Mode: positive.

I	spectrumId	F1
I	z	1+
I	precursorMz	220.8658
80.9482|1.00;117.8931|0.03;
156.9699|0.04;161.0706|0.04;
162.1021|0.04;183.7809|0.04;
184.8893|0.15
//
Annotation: Likely inorganic or metal-containing ion. Estimated probability 0.80. tR 9.3 min.

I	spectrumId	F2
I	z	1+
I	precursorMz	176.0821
87.0445|0.05;87.9487|0.03;
107.0605|0.04 = C6H7N2+;133.0767|0.06 = C8H9N2+;
134.0717|0.19 = C7H8N3+;135.0322|0.06;
135.0661|0.04;135.0917|0.04;
148.0871|0.05 = C8H10N3+;153.9375|0.07;
176.0817|1.00 = precursor
//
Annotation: Likely formula C9H9N3O ([M+H]+, ion C9H10N3O+). Estimated probability 0.71. tR 9.7 min.

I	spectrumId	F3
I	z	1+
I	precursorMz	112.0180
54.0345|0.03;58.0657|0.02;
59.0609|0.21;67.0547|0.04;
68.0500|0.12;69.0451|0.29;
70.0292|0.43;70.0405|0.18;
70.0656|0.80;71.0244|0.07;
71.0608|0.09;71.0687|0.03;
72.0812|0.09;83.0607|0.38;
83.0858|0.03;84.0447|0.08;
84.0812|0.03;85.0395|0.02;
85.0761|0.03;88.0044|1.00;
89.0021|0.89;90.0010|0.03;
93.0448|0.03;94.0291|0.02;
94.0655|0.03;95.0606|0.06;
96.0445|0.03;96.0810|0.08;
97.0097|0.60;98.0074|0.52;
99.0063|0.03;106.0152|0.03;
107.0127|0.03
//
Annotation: No formula scored well. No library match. tR 9.7 min.

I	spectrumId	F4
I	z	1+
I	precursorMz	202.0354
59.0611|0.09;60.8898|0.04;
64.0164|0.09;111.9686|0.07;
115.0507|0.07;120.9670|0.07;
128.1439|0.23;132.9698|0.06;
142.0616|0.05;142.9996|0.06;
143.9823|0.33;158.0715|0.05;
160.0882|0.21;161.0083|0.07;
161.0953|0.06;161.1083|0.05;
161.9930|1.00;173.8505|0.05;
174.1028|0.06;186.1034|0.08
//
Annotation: No formula scored well. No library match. tR 9.8 min.

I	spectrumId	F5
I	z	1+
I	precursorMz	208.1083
58.0658|0.03;59.0609|0.09 = C2H7N2+;
80.9482|0.39;82.9452|0.43;
83.0606|0.04;90.9766|0.04;
107.0605|0.11 = C6H7N2+;108.0808|0.02;
109.0760|0.04;115.9643|0.12;
117.9595|0.10;123.0921|0.03;
124.0872|0.16 = C6H10N3+;125.0716|0.05 = C6H9N2O+;
125.0825|0.04;125.1075|0.04;
148.0765|0.03;148.0872|0.17 = C8H10N3+;
149.0599|0.18 = C9H9O2+;149.0713|0.15 = C8H9N2O+;
149.0816|0.04;149.1077|0.13 = C9H13N2+;
150.0665|1.00 = C7H8N3O+;150.1028|0.05 = C8H12N3+;
151.0124|0.02;165.1138|0.29;
166.0976|0.34 = C8H12N3O+;167.0817|0.04;
190.0970|0.22 = C10H12N3O+;191.0938|0.04;
191.1185|0.03;208.1067|0.22 = precursor
//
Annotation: Likely formula C10H13N3O2 ([M+H]+, ion C10H14N3O2+). Estimated probability 0.73. tR 9.8 min.

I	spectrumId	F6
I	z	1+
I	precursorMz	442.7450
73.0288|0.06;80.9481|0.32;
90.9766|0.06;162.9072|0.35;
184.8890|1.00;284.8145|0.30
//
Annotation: Likely inorganic or metal-containing ion. Estimated probability 0.80. tR 9.9 min.

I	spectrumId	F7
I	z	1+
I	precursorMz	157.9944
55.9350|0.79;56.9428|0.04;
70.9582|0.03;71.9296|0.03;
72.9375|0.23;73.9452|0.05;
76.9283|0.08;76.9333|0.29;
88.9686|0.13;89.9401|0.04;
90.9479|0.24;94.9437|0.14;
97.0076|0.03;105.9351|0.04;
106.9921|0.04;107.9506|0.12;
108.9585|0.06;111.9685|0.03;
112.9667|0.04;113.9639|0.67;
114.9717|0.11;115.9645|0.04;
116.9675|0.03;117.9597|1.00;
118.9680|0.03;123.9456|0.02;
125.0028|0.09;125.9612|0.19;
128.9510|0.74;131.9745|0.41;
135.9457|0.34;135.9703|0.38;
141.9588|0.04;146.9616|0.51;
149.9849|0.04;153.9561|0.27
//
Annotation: Likely inorganic or metal-containing ion. Estimated probability 0.80. tR 10.3 min.

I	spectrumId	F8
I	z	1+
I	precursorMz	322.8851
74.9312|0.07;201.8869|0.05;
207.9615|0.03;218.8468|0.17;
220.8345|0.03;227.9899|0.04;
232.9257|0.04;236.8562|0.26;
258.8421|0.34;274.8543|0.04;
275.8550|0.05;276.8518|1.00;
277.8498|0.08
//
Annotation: Likely inorganic or metal-containing ion. Estimated probability 0.80. tR 10.3 min.

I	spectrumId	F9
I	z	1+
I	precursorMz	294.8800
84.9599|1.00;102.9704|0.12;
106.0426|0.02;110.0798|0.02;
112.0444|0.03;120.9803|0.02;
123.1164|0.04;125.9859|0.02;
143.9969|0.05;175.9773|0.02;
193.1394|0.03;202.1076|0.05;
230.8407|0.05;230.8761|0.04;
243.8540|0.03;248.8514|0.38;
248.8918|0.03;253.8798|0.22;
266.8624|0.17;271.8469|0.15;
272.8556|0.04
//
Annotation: Likely inorganic or metal-containing ion. Estimated probability 0.80. tR 10.3 min.

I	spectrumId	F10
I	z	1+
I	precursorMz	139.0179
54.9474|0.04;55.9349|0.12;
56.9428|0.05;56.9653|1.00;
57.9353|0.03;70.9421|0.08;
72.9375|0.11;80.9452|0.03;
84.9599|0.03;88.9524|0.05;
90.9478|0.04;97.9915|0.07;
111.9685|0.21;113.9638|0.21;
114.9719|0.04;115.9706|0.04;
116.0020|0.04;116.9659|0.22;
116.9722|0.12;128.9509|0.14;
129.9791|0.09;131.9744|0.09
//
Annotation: Likely inorganic or metal-containing ion. Estimated probability 0.80. tR 10.7 min.

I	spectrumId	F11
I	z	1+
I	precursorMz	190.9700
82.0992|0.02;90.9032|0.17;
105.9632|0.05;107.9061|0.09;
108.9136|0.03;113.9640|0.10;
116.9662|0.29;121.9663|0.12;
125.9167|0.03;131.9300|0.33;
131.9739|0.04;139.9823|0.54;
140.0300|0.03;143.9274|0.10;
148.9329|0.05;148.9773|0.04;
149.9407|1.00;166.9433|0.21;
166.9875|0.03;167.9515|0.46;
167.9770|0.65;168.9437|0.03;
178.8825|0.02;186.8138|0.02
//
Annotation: Likely inorganic or metal-containing ion. Estimated probability 0.80. tR 10.8 min.

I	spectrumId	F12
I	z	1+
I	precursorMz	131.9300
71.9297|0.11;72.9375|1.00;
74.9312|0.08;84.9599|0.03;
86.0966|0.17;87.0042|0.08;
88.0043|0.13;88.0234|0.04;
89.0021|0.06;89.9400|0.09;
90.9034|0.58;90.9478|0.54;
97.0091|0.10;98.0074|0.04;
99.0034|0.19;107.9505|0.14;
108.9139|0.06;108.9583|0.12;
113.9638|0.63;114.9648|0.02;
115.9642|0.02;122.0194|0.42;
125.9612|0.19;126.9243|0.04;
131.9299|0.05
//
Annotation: Reads as iron adduct ion (FeC2H3NCl+). Estimated probability 0.97. tR 11.6 min.

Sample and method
Instrument: Q Exactive
Run type: blank
Method: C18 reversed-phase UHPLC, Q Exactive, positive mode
Study: EMP 500 Metabolomics
